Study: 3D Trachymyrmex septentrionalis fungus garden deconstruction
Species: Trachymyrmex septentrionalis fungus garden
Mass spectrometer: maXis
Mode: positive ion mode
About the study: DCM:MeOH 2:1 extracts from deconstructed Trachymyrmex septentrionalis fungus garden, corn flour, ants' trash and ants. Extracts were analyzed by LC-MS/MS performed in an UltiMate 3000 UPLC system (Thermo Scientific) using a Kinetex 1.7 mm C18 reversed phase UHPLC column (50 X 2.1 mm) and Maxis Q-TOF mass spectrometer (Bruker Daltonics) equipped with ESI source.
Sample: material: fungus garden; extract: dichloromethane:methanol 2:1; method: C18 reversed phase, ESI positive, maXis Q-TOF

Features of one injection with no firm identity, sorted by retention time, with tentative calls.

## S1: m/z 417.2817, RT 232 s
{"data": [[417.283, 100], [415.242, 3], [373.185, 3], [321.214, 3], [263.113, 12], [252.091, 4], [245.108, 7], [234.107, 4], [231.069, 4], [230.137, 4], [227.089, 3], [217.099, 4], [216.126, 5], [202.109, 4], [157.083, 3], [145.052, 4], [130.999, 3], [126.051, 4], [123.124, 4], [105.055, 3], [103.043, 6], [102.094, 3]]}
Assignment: Fragments with one fitting formula: 105.055 C4H9O3+.

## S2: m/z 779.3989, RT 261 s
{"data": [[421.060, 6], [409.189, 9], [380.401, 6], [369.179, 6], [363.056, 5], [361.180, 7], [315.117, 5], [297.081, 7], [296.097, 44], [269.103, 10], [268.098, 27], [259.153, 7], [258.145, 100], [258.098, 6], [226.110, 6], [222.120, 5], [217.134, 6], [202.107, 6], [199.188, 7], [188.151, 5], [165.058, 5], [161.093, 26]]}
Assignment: Tentative composition C45H55N4O8+.
Peak formulas, by exact mass: 161.093: C6H13N2O3+ | 217.134: C13H17N2O+ | 258.098: C11H16NO6+ | 258.145: C11H20N3O4+ | 268.098: C16H14NO3+ | 315.117: C25H15+ | 361.180: C24H25O3+ | 369.179: C16H25N4O6+

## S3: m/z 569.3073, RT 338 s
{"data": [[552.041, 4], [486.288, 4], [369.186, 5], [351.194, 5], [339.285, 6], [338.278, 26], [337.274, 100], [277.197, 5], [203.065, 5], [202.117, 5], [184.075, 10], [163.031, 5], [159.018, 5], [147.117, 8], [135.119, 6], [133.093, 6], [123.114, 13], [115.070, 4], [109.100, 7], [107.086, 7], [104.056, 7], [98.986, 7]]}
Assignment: Tentative composition C31H46NaO8+.
Peak formulas, by exact mass: 107.086: C8H11+ | 147.117: C11H15+ | 277.197: C21H25+ | 351.194: C21H28NaO3+

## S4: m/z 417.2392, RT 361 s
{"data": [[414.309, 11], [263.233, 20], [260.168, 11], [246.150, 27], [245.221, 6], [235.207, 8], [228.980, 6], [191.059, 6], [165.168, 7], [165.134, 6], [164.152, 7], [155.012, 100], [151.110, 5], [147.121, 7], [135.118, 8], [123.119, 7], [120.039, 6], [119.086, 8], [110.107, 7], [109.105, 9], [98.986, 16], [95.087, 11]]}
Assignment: Tentative composition C21H38O6P+. Another ion of the same compound would help confirm this.
Peak formulas, by exact mass: 95.087: C7H11+ | 119.086: C9H11+ | 135.118: C10H15+ | 155.012: C3H8O5P+ | 235.207: C16H27O+

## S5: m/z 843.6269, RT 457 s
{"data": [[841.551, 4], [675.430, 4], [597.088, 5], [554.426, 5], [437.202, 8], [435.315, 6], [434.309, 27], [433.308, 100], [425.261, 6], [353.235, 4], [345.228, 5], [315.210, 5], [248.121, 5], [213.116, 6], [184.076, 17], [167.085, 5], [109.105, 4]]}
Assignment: Tentative composition C56H84NaO4+. Another ion of the same compound would help confirm this.
Peak formulas, by exact mass: 433.308: C28H42NaO2+

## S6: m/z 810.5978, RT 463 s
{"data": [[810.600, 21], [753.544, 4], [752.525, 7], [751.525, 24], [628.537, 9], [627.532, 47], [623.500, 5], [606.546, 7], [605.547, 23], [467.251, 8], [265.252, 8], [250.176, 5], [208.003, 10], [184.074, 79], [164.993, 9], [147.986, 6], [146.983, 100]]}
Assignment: Tentative composition C44H86NNaO8P+. This scan alone may not settle the call.
Peak formulas, by exact mass: 146.983: C2H5NaO4P+ | 164.993: C2H7NaO5P+ | 751.525: C41H77NaO8P+ (loss of C3H9N) | 752.525: C40H76NNaO8P+ (loss of C4H10) | 753.544: C41H79NaO8P+ (loss of C3H7N) | 810.600: precursor

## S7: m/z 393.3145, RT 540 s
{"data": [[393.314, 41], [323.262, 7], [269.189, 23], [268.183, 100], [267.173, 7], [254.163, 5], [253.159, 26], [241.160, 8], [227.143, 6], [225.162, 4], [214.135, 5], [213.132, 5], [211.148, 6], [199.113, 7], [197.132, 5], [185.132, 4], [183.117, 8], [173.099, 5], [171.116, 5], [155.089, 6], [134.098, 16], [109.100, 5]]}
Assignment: Tentative composition C28H41O+. This scan alone may not settle the call.
Peak formulas, by exact mass: 183.117: C14H15+ | 185.132: C14H17+ | 197.132: C15H17+ | 199.113: C14H15O+ | 211.148: C16H19+ | 227.143: C16H19O+ | 241.160: C17H21O+ | 253.159: C18H21O+ | 268.183: C19H24O+• | 393.314: precursor
Ranked candidates for C28H40O [M+H]+: Ergosta-4,6,8(14),22-tetraen-3-one, CC(C)C(C)C=CC(C)C1CCC2=C3C=CC4=CC(=O)CCC4(C)C3CCC21C, p=17% | CC(C)C(C)C=CC(C)C1CCC2C3C=CC4=CC(=O)CCC4(C)C3=CCC12C, p=9% | 24-methylenecholesta-4,6,8(14)-trien-3-one, C=C(CCC(C)C1CCC2=C3C=CC4=CC(=O)CCC4(C)C3CCC21C)C(C)C, p=4% | none of these, p=70%

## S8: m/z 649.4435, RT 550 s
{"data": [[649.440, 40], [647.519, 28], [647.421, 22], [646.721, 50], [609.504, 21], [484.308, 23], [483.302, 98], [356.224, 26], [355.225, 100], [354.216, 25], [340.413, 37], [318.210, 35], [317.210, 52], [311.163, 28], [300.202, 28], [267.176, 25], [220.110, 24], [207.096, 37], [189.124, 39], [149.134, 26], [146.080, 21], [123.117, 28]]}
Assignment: Fragments with one fitting formula: 149.134 C11H17+, 123.117 C9H15+.

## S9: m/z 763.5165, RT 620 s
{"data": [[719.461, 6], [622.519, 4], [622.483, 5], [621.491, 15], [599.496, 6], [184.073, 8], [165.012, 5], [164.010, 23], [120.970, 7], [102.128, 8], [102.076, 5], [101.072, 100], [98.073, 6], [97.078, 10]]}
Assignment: Fragments with one fitting formula: 102.128 C6H16N+, 101.072 C4H9N2O+.

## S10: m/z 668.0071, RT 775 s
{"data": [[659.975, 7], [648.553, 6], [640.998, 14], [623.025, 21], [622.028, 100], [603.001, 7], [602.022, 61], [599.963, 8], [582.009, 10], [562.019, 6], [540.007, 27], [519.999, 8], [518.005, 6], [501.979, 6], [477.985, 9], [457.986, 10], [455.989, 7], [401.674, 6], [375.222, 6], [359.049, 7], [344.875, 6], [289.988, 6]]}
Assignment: Losses from the precursor: HCN to 640.998, C3H2O3 to 582.009.
